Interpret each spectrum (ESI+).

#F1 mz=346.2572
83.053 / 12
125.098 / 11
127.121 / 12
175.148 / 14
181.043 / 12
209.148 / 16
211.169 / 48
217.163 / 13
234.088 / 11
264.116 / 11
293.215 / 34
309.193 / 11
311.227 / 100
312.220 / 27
Composition C18H36NO5+; not identified further. A better scan would help confirm this. Some main peaks are unassigned, so the spectrum may be mixed. tR 3.8 min.

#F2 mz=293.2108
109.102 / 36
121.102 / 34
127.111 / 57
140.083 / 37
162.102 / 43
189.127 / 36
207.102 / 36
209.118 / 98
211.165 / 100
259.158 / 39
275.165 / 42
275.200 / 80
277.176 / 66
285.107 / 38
Ion formula probably C18H29O3+. tR 3.8 min.

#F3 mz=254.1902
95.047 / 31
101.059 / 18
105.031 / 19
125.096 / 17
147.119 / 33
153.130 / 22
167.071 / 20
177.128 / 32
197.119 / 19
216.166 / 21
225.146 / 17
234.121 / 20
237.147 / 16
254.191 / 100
Ion formula probably C18H24N+. A better scan would help confirm this. Some main peaks are unassigned, so the spectrum may be mixed. tR 3.8 min.

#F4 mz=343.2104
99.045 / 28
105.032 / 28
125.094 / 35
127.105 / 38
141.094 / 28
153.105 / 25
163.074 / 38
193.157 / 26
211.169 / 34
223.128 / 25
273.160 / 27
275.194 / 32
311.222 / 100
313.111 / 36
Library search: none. Formula: undetermined. Neutral losses: C5H8O4 to 211.169. tR 3.8 min.

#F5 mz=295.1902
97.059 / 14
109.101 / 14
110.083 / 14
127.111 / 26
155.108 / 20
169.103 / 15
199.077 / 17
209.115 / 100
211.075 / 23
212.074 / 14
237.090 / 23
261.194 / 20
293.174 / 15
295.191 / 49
Ion formula probably C17H27O4+. tR 3.9 min.

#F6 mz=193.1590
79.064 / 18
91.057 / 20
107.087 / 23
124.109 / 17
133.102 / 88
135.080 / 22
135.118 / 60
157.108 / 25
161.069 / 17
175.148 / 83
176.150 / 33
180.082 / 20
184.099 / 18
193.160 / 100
Ion C13H21O+, likely [M+H]+ of C13H20O; structure open. A better scan would help confirm this. tR 3.9 min.
Ranked candidates for C13H20O [M+H]+: Ionone, CC(=O)C=CC1C(C)=CCCC1(C)C: 0.09 | 1-(3-methyl-6-prop-1-en-2-ylcyclohex-2-en-1-yl)propan-2-one, C=C(C)C1CCC(C)=CC1CC(C)=O: 0.05 | pseudoionone, CC(=O)C=CC=C(C)CCC=C(C)C: 0.03 | something else: 0.83
Annotated peaks: 193.160: C13H21O+ (precursor) | 175.148: C13H19+ loss of H2O | 135.118: C10H15+ loss of C3H6O | 135.080: C9H11O+ loss of C4H10 | 133.102: C10H13+ loss of C3H8O | 107.087: C8H11+ loss of C5H10O

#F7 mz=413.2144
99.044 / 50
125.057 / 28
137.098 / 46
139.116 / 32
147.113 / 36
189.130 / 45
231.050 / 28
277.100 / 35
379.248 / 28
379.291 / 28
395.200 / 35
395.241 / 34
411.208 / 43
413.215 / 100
Ion formula probably C19H34NaO8+. tR 3.9 min.
Annotated peaks: 395.200: C19H32NaO7+ loss of H2O | 189.130: C13H17O+ | 125.057: C5H10NaO2+ | 99.044: C5H7O2+

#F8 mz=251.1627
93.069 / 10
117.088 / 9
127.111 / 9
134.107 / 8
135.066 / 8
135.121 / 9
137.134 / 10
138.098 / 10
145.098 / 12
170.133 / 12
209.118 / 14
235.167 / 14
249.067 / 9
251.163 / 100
Ion formula probably C15H23O3+. A better scan would help confirm this. tR 3.9 min.

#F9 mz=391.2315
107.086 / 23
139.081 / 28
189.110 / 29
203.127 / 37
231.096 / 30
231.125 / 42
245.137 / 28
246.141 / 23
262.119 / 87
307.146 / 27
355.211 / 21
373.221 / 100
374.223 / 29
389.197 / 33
Composition C19H35O8+; not identified further. A better scan would help confirm this. tR 3.9 min.

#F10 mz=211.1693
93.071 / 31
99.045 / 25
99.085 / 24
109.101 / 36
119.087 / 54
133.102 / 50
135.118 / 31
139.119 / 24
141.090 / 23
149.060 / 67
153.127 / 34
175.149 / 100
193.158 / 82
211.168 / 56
Composition C13H23O2+; not identified further. tR 3.9 min.

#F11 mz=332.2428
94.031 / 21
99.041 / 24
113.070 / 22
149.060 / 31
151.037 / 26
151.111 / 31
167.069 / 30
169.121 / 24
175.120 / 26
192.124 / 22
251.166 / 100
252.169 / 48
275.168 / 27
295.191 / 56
Ion formula probably C17H34NO5+. This ion alone may not settle the call. Some main peaks are unassigned, so the spectrum may be mixed. tR 4.0 min.

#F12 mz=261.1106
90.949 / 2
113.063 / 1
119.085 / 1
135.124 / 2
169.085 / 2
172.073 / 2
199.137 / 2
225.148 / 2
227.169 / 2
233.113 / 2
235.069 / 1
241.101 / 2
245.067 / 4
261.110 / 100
Composition C13H18NaO4+; not identified further. This ion alone may not settle the call. tR 4.1 min.

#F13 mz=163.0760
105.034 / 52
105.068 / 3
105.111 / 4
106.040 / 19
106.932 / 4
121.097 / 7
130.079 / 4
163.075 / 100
Ion formula probably C10H11O2+. Possibly formed in the source. tR 4.1 min.
Annotated peaks: 163.075: C10H11O2+ (precursor) | 105.034: C7H5O+ loss of C3H6O

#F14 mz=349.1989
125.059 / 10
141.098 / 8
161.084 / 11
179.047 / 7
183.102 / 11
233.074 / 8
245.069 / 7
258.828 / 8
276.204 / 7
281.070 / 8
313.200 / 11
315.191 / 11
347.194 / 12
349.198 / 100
Ion formula probably C20H29O5+. A better scan would help confirm this. tR 4.1 min.

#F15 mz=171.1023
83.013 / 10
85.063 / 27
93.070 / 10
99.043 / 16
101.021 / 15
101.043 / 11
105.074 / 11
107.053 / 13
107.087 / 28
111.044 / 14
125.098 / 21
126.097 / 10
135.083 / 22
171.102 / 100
Ion C9H15O3+, likely [M+H]+ of C9H14O3; structure open. A better scan would help confirm this. tR 4.1 min.
Annotated peaks: 171.102: C9H15O3+ (precursor) | 125.098: C8H13O+ loss of CH2O2 | 111.044: C6H7O2+ loss of C3H8O | 107.087: C8H11+ loss of CH2O2 + H2O | 99.043: C5H7O2+ loss of C4H8O | 93.070: C7H9+ loss of C2H6O3 | 85.063: C5H9O+ loss of C4H6O2 | 83.013: C4H3O2+ loss of C5H12O

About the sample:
MS platform: maXis
Method: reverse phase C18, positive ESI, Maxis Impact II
Run type: blank
Data set: Lululemon clothes study
Accession: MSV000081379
